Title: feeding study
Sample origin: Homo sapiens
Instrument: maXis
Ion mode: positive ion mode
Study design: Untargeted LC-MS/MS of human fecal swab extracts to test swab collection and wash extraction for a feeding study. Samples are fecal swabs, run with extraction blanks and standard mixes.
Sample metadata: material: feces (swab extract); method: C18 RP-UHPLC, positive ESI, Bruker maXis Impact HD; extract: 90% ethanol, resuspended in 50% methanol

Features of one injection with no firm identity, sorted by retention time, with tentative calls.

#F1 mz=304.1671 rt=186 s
81.034 5 C5H5O+
97.028 11 C5H5O2+
98.063 4
116.067 7
117.061 5
123.081 5 C8H11O+
125.022 9
126.026 5
130.063 10
131.065 18
132.081 49 C9H10N+
133.084 5
142.066 9 C10H8N+
144.081 29 C10H10N+
145.002 11
146.060 16 C9H8NO+
153.019 4
159.092 100 C10H11N2+
160.095 16
170.061 24 C11H8NO+
175.088 3
188.069 22 C11H10NO2+
189.072 6
205.024 3
213.138 5 C14H17N2+
222.071 5
223.030 7
287.142 5
[M+H]+ of C16H21N3O3; a weak lead is tryptophylvaline, CC(C)C(NC(=O)C(N)Cc1c[nH]c2ccccc12)C(=O)O or something close to it. Class: Carboxylic acids and derivatives.
Chance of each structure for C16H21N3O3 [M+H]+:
  tryptophylvaline, CC(C)C(NC(=O)C(N)Cc1c[nH]c2ccccc12)C(=O)O (70%)
  none of these (30%)

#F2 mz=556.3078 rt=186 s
70.065 8 C4H8N+
116.071 20 C5H10NO2+
123.080 5 C8H11O+
126.056 7 C6H8NO2+
136.075 6 C8H10NO+
145.005 6
180.981 11
200.141 46
201.146 7
209.093 11 C10H13N2O3+
213.090 5
213.124 100 C10H17N2O3+
214.127 14
216.122 5
227.105 30
228.104 4
228.135 27 C10H18N3O3+
229.154 5 C11H21N2O3+
230.115 38
231.117 9
245.114 10
316.194 8
326.174 10 C15H24N3O5+
327.178 5
327.206 15 C20H27N2O2+
340.207 9
341.216 6
344.185 4
Ion C24H42N7O8+, likely [M+H]+ of C24H41N7O8; structure open. A better scan would help confirm this.

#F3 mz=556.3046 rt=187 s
70.066 3
72.082 3
86.097 3
116.071 14 C5H10NO2+
126.055 6 C6H8NO2+
129.104 3
173.129 4 C8H17N2O2+
180.981 9
187.080 3
200.142 14 C14H18N+
201.143 3
209.093 14 C10H13N2O3+
211.094 4
213.124 100 C10H17N2O3+
214.127 15
217.120 4
227.105 21
228.134 10 C10H18N3O3+
229.141 4
230.116 23
231.119 5
245.115 9
278.151 5
316.197 4
326.171 7 C15H24N3O5+
327.176 4
340.207 6
344.185 5
Tentative composition C24H42N7O8+. A better scan would help confirm this.

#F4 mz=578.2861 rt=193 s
110.072 3
116.073 4
138.055 4 C7H8NO2+
144.066 3 C6H10NO3+
176.051 2
179.072 2 C10H11O3+
187.110 11
213.126 2
215.106 7 C14H15O2+
215.139 3 C10H19N2O3+
235.109 4
239.103 3 C11H15N2O4+
294.145 3
315.151 3
334.178 5
338.174 6
344.150 6 C19H22NO5+
345.153 2
353.164 3
384.177 2
437.208 5 C25H29N2O5+
463.221 4 C22H31N4O7+
481.232 19 C22H33N4O8+
482.230 4 C26H32N3O6+
534.258 7 C25H36N5O8+
535.262 4
560.276 5 C27H38N5O8+
578.285 100 precursor
Tentative composition C27H40N5O9+. This spectrum alone may not be enough to confirm it.
Chance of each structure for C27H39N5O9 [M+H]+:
  CC(C)CC(NC(=O)C(Cc1ccccc1)NC(=O)C(N)CC(=O)O)C(=O)N1CCCC1C(=O)NC(CO)C(=O)O (in silico) (6%)
  CCC(C)C(NC(=O)C(Cc1ccccc1)NC(=O)C(N)CC(=O)O)C(=O)N1CCCC1C(=O)NC(CO)C(=O)O (in silico) (4%)
  none of these (90%)

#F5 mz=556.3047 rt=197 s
70.066 4
72.082 3
86.098 4 C5H12N+
116.073 10
121.030 4 C7H5O2+
126.057 5
138.056 4 C7H8NO2+
144.069 3
167.035 4
173.130 3
186.078 6 C9H8N5+
197.047 4
204.089 6
209.095 18 C15H13O+
213.126 100 C15H17O+
214.130 12
215.140 6 C10H19N2O3+
227.106 22
228.137 8
233.154 6 C15H21O2+
245.115 4
274.095 12
292.105 3
326.175 6 C9H24N7O6+
329.186 7 C19H25N2O3+
442.273 5
460.280 4
Tentative composition C24H42N7O8+. A better scan would help confirm this.

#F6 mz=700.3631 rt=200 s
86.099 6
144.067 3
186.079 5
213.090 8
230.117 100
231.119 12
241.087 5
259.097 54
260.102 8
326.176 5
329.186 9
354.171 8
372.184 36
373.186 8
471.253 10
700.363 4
Tentative formulas, best first: C45H50NO6+ 0.20.

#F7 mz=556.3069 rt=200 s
70.066 3
116.072 12 C5H10NO2+
209.096 18 C15H13O+
213.127 100 C15H17O+
214.130 11
227.107 25
228.110 4
245.119 7
326.177 5
344.187 4
Ion C24H42N7O8+, likely [M+H]+ of C24H41N7O8; structure open. A better scan would help confirm this.

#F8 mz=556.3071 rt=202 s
70.068 5
74.061 3
116.073 11
209.096 19 C15H13O+
213.128 100 C15H17O+
214.129 8
227.106 23
245.118 7
280.171 3
316.186 4
326.177 6
344.189 3
Ion C24H42N7O8+, likely [M+H]+ of C24H41N7O8; structure open. A better scan would help confirm this.

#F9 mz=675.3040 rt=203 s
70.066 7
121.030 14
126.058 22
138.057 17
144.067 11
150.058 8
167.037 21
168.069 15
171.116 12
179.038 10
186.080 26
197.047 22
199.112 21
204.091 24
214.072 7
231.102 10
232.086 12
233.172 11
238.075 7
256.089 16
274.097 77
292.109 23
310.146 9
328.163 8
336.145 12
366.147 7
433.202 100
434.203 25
Fragments with one fitting formula: 70.066 C4H8N+.

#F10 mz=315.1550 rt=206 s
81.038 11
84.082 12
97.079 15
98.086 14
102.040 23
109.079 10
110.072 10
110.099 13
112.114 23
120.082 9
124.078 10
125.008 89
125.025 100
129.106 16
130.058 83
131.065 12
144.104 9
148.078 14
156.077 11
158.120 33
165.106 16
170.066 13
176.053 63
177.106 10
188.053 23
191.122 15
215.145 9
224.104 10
Fragments with one fitting formula: 84.082 C5H10N+.

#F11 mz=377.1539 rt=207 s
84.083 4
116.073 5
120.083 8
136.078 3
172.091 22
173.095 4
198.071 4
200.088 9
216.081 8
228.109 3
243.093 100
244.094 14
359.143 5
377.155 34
Tentative formulas, best first: C19H25N2O4S+ 0.33.

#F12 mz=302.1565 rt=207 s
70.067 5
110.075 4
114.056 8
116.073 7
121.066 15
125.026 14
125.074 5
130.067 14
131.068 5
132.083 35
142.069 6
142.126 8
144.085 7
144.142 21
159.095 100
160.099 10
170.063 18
Fragments with one fitting formula: 114.056 C5H8NO2+. Tentative formulas, best first: C13H24N3O3S+ 0.34.

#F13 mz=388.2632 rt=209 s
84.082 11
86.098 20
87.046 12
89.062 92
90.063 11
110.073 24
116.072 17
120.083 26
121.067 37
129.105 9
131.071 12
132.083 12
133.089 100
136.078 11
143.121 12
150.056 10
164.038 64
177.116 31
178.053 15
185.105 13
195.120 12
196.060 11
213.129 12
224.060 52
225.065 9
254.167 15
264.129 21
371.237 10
Fragments with one fitting formula: 87.046 C4H7O2+, 86.098 C5H12N+, 84.082 C5H10N+.

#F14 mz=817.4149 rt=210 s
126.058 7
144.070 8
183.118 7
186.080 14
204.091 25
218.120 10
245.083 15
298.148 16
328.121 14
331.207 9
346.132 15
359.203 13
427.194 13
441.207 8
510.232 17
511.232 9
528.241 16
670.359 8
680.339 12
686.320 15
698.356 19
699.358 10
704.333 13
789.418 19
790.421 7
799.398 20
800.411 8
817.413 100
Losses from the precursor: H2O to 799.398, CO to 789.418.

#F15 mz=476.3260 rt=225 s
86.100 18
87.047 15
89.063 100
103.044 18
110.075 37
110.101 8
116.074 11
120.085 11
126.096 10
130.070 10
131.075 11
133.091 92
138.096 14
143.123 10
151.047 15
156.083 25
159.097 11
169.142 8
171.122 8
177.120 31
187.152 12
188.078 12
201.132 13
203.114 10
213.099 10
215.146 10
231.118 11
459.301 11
Tentative composition C24H46NO8+. This spectrum alone may not be enough to confirm it. Much of the strong signal is not assigned to this ion.

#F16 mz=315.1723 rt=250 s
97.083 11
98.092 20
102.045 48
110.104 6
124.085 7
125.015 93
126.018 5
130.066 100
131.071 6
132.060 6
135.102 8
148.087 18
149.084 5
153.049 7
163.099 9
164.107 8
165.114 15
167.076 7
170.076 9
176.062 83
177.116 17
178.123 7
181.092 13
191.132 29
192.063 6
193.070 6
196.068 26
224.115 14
Tentative formulas, best first: C15H27N2O3S+ 0.14.

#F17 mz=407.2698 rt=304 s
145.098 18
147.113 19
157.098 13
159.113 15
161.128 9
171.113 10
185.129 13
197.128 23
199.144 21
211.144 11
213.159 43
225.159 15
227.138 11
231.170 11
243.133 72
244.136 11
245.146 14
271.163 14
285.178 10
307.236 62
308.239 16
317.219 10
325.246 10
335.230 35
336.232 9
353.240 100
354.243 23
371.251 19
Losses from the precursor: 2 H2O to 371.251, 3 H2O to 353.240.

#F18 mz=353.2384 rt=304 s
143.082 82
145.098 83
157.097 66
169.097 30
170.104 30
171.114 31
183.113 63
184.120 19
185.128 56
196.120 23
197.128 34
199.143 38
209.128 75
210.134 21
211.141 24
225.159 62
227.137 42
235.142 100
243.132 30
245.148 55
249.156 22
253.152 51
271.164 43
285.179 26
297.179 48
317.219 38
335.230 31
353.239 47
Losses from the precursor: H2O to 335.230, 2 H2O to 317.219. Tentative formulas, best first: C14H33N4O6+ 0.09.

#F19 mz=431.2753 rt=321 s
95.085 3
105.069 3 C8H9+
107.085 2 C8H11+
109.099 1
121.101 2 C9H13+
123.080 2 C8H11O+
133.101 2 C10H13+
145.102 2 C11H13+
147.116 2
149.132 2 C11H17+
159.115 2
161.132 2
165.091 13 C10H13O2+
179.107 1 C11H15O2+
199.148 3 C15H19+
201.162 2
213.164 3 C16H21+
215.177 1
245.047 8
253.192 1
255.208 2
355.264 8
356.266 3
411.220 3
413.302 9
414.305 2
429.232 4
431.275 100 precursor
Tentative composition C24H40NaO5+.
